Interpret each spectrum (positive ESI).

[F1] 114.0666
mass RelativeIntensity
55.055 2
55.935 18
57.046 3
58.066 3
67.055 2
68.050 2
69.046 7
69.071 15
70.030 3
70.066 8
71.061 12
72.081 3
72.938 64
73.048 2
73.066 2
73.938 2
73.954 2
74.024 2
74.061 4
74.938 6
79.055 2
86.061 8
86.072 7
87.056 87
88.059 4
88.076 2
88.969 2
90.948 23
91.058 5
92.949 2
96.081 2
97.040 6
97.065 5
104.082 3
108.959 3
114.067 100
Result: Composition C4H8N3O+; not identified further. This scan alone may not settle the call. Retention time: 0.3 min.

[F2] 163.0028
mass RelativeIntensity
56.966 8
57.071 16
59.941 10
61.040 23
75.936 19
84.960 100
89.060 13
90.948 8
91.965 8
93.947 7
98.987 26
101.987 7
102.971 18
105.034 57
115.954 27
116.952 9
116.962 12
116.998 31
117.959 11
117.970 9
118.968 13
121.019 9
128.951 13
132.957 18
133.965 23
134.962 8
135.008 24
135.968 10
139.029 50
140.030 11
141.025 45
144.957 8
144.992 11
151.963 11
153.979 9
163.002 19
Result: Reads as inorganic or metal-containing ion. (p = 0.80). Retention time: 0.4 min.

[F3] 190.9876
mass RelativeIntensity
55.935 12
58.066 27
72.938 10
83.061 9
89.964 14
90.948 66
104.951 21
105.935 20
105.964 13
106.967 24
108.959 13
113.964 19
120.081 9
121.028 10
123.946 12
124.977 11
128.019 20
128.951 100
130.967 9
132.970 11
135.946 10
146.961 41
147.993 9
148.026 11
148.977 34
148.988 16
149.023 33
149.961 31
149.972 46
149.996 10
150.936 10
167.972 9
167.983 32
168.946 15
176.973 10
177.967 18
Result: Reads as inorganic or metal-containing ion. (p = 0.80). Retention time: 0.4 min.

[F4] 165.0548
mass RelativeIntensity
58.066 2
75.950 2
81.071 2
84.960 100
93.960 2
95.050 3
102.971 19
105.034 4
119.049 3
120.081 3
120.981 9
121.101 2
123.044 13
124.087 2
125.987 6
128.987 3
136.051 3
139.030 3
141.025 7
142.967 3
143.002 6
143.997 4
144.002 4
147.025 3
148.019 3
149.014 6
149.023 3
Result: Tentative composition C9H9O3+. Much of the strong signal is not assigned to this ion. Retention time: 0.3 min.

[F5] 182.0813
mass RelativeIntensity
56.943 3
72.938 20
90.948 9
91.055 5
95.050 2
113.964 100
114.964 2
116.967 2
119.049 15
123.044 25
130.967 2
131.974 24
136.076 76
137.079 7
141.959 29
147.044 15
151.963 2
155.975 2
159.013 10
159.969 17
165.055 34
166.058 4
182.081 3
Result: Composition C9H12NO3+; not identified further. Much of the strong signal is not assigned to this ion. Retention time: 0.3 min.

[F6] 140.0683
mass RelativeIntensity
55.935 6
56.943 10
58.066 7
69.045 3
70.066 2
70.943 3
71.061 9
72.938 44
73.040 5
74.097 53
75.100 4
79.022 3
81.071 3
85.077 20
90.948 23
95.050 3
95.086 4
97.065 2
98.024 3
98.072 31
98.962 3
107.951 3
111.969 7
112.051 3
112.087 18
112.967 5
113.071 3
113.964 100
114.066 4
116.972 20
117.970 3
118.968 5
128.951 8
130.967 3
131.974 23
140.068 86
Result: Reads as inorganic or metal-containing ion. This scan alone may not settle the call. (p = 0.78). Retention time: 0.3 min.

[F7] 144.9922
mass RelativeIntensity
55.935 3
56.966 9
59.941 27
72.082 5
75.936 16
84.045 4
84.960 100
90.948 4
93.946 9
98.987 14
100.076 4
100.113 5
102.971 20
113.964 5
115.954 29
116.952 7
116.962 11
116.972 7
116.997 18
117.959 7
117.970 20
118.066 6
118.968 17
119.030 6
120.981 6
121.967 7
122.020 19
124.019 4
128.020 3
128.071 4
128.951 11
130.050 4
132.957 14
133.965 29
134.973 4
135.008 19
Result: Reads as inorganic or metal-containing ion. (p = 0.65). Retention time: 0.3 min.

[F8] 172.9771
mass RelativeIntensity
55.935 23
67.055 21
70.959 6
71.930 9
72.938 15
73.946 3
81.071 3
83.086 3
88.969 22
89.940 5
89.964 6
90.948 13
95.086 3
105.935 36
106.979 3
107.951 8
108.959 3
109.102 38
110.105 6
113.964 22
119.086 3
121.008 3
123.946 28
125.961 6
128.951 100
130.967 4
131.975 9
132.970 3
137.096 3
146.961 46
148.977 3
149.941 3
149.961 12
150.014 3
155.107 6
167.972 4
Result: Reads as iron adduct ion (FeC4H7NO3+). (p = 0.95). Retention time: 0.3 min.

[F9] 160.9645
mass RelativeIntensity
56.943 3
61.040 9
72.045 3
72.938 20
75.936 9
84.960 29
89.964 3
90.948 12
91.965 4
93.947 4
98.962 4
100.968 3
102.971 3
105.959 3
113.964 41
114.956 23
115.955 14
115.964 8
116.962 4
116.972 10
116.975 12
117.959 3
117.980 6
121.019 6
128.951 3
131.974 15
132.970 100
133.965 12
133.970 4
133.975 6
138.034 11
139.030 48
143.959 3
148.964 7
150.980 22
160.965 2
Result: Reads as inorganic or metal-containing ion. (p = 0.80). Retention time: 0.3 min.

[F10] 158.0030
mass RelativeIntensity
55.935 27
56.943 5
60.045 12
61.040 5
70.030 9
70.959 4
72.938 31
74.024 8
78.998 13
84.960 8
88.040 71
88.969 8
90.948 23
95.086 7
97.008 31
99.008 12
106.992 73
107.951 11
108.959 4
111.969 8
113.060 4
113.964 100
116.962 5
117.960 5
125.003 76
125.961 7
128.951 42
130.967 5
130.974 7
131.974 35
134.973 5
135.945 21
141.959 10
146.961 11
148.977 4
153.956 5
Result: Reads as inorganic or metal-containing ion. (p = 0.80). Retention time: 0.3 min.

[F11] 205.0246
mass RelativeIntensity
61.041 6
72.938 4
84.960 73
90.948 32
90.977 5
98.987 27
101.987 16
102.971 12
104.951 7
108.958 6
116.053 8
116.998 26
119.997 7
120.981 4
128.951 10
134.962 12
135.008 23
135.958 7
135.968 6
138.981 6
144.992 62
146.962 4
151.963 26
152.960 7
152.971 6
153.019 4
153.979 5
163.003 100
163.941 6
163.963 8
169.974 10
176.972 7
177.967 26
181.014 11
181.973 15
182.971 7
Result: Reads as inorganic or metal-containing ion. (p = 0.80). Retention time: 0.4 min.

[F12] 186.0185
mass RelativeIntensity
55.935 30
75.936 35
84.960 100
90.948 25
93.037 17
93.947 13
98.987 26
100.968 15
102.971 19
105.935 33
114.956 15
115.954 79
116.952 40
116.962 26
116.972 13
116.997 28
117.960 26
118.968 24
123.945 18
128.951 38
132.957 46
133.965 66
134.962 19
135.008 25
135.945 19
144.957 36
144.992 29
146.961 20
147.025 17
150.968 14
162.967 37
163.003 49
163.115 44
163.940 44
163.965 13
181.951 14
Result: Reads as inorganic or metal-containing ion. (p = 0.65). Retention time: 0.4 min.

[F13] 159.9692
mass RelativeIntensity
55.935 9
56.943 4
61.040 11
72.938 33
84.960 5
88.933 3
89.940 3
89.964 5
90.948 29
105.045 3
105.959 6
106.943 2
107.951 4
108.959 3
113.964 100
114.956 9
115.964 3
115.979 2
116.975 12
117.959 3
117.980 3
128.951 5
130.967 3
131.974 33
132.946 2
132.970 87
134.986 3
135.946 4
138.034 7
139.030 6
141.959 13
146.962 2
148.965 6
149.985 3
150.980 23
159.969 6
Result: Reads as inorganic or metal-containing ion. (p = 0.80). Retention time: 0.3 min.

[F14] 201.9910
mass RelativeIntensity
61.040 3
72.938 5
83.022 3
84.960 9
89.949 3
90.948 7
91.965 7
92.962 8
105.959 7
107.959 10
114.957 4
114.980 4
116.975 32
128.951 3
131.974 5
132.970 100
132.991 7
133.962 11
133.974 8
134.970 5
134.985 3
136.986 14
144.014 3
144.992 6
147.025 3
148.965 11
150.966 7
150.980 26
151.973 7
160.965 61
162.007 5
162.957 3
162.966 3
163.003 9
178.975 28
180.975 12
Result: Reads as inorganic or metal-containing ion. (p = 0.80). Retention time: 0.3 min.

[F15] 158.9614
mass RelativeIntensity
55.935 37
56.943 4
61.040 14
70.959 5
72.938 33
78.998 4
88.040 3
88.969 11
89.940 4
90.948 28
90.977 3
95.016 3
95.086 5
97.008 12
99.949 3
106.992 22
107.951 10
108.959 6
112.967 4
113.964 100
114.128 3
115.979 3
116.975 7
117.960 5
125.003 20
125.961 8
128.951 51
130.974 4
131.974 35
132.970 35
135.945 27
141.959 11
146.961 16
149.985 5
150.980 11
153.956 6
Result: Reads as inorganic or metal-containing ion. (p = 0.80). Retention time: 0.4 min.

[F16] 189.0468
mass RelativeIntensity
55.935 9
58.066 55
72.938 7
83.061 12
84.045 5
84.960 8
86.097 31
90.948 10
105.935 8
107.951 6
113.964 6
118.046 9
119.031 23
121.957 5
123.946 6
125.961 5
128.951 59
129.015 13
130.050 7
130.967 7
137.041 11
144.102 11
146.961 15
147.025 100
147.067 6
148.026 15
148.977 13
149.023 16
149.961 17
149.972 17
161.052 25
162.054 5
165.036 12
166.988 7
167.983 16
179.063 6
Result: Losses from the precursor: CO to 161.052. Fragments with one fitting formula: 130.050 C5H8NO3+. Retention time: 0.4 min.

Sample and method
Mass spectrometer: Q Exactive
Study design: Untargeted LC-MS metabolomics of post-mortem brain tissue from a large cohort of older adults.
Run type: standard
Material: standard mix
Dataset: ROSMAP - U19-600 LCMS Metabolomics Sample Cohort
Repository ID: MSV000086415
